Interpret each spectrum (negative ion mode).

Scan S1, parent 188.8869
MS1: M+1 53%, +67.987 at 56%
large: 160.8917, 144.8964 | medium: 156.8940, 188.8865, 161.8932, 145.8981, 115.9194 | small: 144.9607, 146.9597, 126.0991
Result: Likely inorganic or metal-containing ion. Estimated probability 0.80. RT = 1741 s Collision energy 21.5.

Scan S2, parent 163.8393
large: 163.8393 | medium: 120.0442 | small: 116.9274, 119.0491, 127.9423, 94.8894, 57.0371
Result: Likely inorganic or metal-containing ion. A better scan would help confirm this. Estimated probability 0.78. RT = 1740 s Collision energy 21.5.

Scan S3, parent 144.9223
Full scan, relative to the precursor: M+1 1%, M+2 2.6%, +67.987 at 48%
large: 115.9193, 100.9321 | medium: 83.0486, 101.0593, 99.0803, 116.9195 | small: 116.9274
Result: Likely inorganic or metal-containing ion. Estimated probability 0.80. RT = 1741 s Collision energy 21.5.

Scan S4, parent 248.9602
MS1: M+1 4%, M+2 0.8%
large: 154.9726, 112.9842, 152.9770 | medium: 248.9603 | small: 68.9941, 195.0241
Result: Likely inorganic or metal-containing ion. Estimated probability 0.80. RT = 1739 s Collision energy 21.5.

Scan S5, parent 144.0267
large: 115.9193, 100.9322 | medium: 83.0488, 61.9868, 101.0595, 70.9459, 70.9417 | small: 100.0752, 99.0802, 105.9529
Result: Likely inorganic or metal-containing ion. Estimated probability 0.80. The spectrum may be mixed. RT = 1742 s Collision energy 21.5.

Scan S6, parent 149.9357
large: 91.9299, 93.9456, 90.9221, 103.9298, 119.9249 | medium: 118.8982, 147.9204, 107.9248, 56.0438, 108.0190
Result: Likely inorganic or metal-containing ion. Estimated probability 0.80. RT = 1740 s Collision energy 21.5.

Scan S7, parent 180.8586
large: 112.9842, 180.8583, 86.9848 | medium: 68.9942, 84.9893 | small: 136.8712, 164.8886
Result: Likely inorganic or metal-containing ion. Estimated probability 0.80. The spectrum may be mixed. RT = 1740 s Collision energy 21.5.

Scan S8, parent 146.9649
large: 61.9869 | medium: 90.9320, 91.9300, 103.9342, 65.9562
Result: Likely inorganic or metal-containing ion. Estimated probability 0.65. The spectrum may be mixed. RT = 1741 s Collision energy 21.5.

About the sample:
Species: Solanum lycopersicum
Mass spectrometer: Thermo Q Exactive Plus Orbitrap
Preparation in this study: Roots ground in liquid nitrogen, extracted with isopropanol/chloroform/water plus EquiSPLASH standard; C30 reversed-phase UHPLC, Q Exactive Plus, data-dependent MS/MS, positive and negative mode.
Strain: Moneymaker
Method: C30 reversed phase, negative mode
Extract: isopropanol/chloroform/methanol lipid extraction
Material: roots
Treatment: hypoxia (48 h waterlogging)
Study: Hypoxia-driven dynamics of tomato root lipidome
